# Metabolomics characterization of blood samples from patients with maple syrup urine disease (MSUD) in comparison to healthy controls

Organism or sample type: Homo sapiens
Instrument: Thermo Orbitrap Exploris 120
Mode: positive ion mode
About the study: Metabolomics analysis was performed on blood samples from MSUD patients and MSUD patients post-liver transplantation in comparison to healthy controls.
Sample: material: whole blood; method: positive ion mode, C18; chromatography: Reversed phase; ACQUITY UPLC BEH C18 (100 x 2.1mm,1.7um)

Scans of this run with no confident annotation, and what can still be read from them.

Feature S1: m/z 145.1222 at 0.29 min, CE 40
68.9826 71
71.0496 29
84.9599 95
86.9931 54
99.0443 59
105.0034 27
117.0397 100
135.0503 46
C8H17O2+; most likely C8H16O2 as [M+H]+. No structure assigned. Much of the strong signal is not assigned to this ion. The spectrum may be mixed.

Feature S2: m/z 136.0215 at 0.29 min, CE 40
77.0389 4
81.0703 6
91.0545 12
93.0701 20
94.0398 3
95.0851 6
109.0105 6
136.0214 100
Ion formula probably C7H6NS+. This spectrum alone may not be enough to confirm it. The spectrum may be mixed.

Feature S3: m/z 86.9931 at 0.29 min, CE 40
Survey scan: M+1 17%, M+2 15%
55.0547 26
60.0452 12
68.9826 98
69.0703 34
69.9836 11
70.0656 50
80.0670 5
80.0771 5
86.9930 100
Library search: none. No confident formula. Neutral losses: H2O to 68.9826.

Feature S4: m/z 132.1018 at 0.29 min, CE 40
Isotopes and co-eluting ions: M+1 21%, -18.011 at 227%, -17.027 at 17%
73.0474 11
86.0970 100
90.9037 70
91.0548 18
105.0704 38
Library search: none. No confident formula. Neutral losses: CH2O2 to 86.0970. Low-mass fragments fit 86.0970 C5H12N+. Possible markers: 86.0970 (leucine or isoleucine immonium).

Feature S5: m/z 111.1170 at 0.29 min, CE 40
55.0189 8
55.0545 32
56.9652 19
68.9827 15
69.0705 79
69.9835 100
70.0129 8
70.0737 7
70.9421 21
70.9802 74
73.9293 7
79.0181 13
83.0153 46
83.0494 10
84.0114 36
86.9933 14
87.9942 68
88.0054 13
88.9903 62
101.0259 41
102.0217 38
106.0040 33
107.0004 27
The ion is C8H15+. May be an in-source fragment. Much of the strong signal is not assigned to this ion. The spectrum may be mixed.

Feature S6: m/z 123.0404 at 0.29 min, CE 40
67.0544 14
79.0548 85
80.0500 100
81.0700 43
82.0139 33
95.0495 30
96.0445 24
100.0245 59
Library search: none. No confident formula. Low-mass fragments fit 67.0544 C5H7+. The spectrum may be mixed.

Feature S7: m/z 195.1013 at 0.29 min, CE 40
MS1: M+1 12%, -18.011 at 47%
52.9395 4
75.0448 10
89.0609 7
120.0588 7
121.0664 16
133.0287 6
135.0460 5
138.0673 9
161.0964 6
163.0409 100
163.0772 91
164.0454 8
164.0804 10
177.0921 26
The ion is C11H15O3+. This ion alone may not settle the call. Much of the strong signal is not assigned to this ion.

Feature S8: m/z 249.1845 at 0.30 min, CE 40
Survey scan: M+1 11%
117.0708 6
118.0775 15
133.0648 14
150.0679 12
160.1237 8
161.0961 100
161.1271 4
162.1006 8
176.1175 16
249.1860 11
C16H25O2+; most likely C16H24O2 as [M+H]+. No structure assigned. (p = 0.76).
Peaks:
117.0708: C9H9+
118.0775: C9H10+•
133.0648: C9H9O+
150.0679: C9H10O2+•
161.0961: C11H13O+ (C5H12O lost)
249.1860: precursor

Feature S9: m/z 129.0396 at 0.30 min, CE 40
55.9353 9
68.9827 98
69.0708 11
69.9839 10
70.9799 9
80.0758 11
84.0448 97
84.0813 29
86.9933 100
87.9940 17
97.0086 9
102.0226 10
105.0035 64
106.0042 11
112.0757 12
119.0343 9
Likely magnesium adduct ion: MgC4H9O3+. (p = 0.75) The spectrum may be mixed.

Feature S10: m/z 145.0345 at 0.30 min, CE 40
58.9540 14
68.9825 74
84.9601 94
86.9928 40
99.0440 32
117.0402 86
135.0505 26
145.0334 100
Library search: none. No confident formula. Neutral losses: CO to 117.0402. The spectrum may be mixed.

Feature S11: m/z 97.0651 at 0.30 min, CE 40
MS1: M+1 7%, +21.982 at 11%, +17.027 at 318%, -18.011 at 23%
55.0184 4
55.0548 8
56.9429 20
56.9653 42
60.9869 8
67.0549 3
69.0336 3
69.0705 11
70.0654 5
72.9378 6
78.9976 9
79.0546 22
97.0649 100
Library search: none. No confident formula. Neutral losses: H2O to 79.0546, CO to 69.0705, C2H2O to 55.0548. Low-mass fragments fit 79.0546 C6H7+, 69.0705 C5H9+, 69.0336 C4H5O+, 67.0549 C5H7+, 55.0548 C4H7+, 55.0184 C3H3O+.

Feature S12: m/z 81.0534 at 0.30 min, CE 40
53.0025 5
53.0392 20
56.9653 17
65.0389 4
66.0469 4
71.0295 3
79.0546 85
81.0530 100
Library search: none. No confident formula. The spectrum may be mixed.

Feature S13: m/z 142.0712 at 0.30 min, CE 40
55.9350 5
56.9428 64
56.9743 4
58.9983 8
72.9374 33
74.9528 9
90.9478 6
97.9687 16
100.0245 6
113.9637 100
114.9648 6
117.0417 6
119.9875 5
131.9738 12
Reads as inorganic or metal-containing ion. (p = 0.80) The spectrum may be mixed.

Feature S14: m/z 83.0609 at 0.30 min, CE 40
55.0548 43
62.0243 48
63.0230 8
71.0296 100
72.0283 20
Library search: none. No confident formula. Low-mass fragments fit 55.0548 C4H7+. The spectrum may be mixed.

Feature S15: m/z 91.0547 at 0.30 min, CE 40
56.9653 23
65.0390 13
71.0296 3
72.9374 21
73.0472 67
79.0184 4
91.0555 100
Reads as siloxane background ion. (p = 0.95) The spectrum may be mixed.

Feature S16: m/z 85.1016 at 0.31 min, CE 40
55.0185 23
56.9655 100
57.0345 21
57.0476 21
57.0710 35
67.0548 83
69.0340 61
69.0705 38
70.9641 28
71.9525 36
Ion formula probably C6H13+. The spectrum may be mixed.

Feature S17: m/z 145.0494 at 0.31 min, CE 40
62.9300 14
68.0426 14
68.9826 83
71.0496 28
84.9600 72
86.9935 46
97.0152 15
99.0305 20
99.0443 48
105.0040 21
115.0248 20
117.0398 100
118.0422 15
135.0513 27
The ion is C6H9O4+. Much of the strong signal is not assigned to this ion. The spectrum may be mixed.

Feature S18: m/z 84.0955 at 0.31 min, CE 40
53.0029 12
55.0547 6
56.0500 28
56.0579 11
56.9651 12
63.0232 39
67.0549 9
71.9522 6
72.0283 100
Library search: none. No confident formula. Low-mass fragments fit 55.0547 C4H7+. The spectrum may be mixed.

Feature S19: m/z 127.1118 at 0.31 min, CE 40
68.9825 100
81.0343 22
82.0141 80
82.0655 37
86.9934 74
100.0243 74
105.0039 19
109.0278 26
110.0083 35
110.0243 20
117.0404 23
Ion formula probably C8H15O+. This ion alone may not settle the call. Much of the strong signal is not assigned to this ion. The spectrum may be mixed.
